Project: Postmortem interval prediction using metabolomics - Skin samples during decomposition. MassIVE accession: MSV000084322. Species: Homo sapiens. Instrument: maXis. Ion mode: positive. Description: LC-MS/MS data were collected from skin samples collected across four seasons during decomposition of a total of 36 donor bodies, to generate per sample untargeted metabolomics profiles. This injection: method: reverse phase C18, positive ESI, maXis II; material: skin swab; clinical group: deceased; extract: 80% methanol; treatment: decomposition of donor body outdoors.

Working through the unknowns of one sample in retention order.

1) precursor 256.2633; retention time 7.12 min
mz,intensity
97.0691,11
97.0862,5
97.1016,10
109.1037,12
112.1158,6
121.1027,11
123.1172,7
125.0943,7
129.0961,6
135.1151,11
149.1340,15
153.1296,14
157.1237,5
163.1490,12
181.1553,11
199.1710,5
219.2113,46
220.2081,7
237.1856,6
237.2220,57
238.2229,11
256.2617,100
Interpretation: Best ion formula, uncertain: C16H34NO+. May be an in-source fragment. Much of the strong signal is not assigned to this ion.

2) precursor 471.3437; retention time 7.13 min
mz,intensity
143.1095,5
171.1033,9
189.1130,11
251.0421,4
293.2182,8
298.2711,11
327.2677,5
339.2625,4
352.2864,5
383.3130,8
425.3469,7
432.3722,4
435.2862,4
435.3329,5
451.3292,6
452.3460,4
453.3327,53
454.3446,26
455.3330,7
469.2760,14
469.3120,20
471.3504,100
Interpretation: Best ion formula, uncertain: C30H47O4+. A better scan would help confirm this. Estimated probability 0.85.
Fragment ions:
  171.1033 = C9H15O3+
  189.1130 = C9H17O4+
  327.2677 = C23H35O+
  383.3130 = C23H43O4+ (loss of C7H4)
  453.3327 = C30H45O3+ (loss of H2O)
  471.3504 = C30H47O4+ (precursor)
Structure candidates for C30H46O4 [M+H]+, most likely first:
  Gypsogenin, CC1(C)CCC2(C(=O)O)CCC3(C)C(=CCC4C5(C)CCC(O)C(C)(C=O)C5CCC43C)C2C1 (7%)
  enoxolone, CC1(C(=O)O)CCC2(C)CCC3(C)C(=CC(=O)C4C5(C)CCC(O)C(C)(C)C5CCC43C)C2C1 (3%)
  Dillenic acid B, CC1(C(=O)O)CCC2(C)CCC3(C)C(=CCC4C5(C)CC(=O)C(O)C(C)(C)C5CCC43C)C2C1 (3%)
  other (87%)

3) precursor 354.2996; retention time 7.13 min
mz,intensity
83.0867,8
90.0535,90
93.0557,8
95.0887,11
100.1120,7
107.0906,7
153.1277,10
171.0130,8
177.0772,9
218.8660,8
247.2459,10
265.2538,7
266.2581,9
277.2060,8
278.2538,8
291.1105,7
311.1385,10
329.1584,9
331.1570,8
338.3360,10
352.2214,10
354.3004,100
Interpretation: Tentatively the lipid FA 18:1 amide of alanine (C21H39NO3, [M+H]+). Estimated probability 0.58.
Fragment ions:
  83.0867 = C6H11+
  90.0535 = C3H8NO2+
  93.0557 = C3H9O3+
  100.1120 = C6H14N+
  153.1277 = C10H17O+
  265.2538 = C18H33O+ (loss of C3H7NO2)
  354.3004 = C21H40NO3+ (precursor)

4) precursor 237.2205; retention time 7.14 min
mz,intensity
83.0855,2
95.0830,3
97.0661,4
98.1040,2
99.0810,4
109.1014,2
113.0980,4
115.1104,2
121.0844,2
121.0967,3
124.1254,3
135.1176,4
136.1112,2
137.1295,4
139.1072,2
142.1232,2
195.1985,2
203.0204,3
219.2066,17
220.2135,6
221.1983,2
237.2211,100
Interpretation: Ion formula C16H29O+; adduct and structure open.

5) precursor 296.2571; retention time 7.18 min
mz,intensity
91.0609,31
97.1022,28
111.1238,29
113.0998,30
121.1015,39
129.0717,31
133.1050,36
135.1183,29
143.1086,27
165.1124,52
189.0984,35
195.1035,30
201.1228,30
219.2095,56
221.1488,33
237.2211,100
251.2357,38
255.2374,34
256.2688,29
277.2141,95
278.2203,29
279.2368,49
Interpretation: Best ion formula, uncertain: C18H34NO2+. Much of the strong signal is not assigned to this ion.

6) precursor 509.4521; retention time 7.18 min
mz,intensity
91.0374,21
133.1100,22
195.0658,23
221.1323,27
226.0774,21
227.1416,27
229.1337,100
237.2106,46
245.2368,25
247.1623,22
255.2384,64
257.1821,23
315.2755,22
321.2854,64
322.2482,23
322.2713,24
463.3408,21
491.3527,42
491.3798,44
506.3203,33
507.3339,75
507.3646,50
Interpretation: Best ion formula, uncertain: C32H61O4+. A better scan would help confirm this. Much of the strong signal is not assigned to this ion.

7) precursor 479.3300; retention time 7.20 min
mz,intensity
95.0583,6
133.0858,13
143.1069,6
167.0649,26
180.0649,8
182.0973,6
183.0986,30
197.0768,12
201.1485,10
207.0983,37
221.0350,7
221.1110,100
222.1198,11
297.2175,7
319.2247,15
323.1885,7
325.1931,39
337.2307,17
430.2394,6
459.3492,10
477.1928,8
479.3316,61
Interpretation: Best ion formula, uncertain: C26H48NaO6+. A better scan would help confirm this.

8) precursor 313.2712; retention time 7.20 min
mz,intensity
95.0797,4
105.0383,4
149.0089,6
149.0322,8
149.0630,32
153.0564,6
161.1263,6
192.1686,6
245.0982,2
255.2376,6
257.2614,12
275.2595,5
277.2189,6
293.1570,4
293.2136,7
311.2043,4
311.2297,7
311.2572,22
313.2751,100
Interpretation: Best ion formula, uncertain: C19H37O3+. A better scan would help confirm this.

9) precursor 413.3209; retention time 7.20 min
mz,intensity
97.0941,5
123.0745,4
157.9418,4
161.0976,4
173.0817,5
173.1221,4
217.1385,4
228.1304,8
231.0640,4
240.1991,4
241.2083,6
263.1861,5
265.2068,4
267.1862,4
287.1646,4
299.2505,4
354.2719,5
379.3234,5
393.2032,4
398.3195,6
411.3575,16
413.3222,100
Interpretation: Best ion formula, uncertain: C24H45O5+. A better scan would help confirm this.

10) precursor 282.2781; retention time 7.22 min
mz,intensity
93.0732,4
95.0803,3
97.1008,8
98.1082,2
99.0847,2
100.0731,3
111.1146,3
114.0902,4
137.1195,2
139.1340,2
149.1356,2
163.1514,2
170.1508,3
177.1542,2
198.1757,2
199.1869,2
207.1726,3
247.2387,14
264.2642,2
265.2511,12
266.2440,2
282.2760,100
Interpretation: Ion formula C18H36NO+; adduct and structure open.

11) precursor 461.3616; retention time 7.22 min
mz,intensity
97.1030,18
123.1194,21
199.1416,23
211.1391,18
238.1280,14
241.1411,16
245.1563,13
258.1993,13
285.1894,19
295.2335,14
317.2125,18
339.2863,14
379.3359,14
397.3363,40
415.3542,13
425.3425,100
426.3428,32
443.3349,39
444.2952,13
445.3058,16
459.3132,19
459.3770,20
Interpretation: Best ion formula, uncertain: C29H49O4+.

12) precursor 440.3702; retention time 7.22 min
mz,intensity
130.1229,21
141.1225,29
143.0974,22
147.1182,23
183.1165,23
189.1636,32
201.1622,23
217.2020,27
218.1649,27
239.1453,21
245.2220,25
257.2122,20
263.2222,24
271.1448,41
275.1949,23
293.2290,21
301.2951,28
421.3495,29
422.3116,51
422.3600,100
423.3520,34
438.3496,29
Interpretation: Neutral losses: H2O to 422.3600. No confident formula. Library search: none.

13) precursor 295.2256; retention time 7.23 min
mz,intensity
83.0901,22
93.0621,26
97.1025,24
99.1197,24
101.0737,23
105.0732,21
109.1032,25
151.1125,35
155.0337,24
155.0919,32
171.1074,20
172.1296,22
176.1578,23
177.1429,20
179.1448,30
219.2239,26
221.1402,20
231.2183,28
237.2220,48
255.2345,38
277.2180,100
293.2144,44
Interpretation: Best ion formula, uncertain: C18H31O3+. Much of the strong signal is not assigned to this ion.

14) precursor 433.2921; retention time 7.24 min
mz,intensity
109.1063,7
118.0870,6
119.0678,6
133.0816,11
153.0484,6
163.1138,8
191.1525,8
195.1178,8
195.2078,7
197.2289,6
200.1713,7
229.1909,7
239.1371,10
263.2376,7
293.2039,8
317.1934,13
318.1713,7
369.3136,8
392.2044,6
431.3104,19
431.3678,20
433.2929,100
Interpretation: Best ion formula, uncertain: C24H42NaO5+. This ion alone may not settle the call.

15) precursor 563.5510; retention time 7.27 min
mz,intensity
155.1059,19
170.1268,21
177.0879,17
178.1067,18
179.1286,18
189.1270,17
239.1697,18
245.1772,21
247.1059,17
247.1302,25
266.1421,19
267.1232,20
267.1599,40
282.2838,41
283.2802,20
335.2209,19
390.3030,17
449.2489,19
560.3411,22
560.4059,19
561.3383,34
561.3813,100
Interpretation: Ion formula C36H71N2O2+; adduct and structure open. A better scan would help confirm this. Much of the strong signal is not assigned to this ion.

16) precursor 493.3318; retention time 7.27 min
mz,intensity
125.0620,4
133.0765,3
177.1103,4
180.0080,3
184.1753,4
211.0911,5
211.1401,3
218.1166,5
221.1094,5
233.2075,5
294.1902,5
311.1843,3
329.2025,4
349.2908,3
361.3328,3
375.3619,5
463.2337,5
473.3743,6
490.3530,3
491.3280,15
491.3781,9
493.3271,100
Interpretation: No confident formula. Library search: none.

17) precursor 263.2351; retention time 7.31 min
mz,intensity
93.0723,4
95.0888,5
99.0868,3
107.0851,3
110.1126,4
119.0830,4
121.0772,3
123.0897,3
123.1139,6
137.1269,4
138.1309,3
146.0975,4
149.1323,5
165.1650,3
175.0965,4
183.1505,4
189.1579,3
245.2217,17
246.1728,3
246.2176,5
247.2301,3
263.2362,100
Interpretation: Best ion formula, uncertain: C18H31O+.

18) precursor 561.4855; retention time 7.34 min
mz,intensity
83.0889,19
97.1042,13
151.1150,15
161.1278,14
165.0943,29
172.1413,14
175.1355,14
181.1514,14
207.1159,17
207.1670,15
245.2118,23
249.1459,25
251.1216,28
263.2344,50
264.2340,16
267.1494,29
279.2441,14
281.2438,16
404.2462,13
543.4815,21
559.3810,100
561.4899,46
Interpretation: Best ion formula, uncertain: C36H65O4+. A better scan would help confirm this. Much of the strong signal is not assigned to this ion.

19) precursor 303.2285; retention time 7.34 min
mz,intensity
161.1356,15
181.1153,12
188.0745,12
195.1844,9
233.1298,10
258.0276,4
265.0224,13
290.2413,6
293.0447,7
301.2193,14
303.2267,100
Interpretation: Ion formula C18H32NaO2+; adduct and structure open. This ion alone may not settle the call.

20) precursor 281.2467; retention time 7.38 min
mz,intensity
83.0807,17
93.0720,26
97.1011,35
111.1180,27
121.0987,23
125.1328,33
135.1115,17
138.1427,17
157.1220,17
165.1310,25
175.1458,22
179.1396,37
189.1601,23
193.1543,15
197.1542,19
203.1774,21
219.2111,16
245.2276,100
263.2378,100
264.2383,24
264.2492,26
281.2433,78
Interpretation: Neutral losses: H2O to 263.2378, 2 H2O to 245.2276. By mass alone: 125.1328 C9H17+, 111.1180 C8H15+, 97.1011 C7H13+. No confident formula. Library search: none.

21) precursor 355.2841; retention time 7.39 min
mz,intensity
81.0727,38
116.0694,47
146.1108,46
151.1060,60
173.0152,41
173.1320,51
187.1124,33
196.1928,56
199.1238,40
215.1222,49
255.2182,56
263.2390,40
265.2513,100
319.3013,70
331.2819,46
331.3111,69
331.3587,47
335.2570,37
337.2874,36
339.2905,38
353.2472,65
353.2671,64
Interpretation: By mass alone: 151.1060 C5H15N2O3+, 116.0694 C5H10NO2+. No confident formula. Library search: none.

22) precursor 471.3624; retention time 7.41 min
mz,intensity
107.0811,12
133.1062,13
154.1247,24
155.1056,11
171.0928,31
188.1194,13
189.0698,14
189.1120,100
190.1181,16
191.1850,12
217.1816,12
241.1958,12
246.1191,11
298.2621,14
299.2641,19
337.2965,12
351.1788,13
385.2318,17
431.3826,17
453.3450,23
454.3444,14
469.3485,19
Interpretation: Best ion formula, uncertain: C27H51O6+. A better scan would help confirm this.
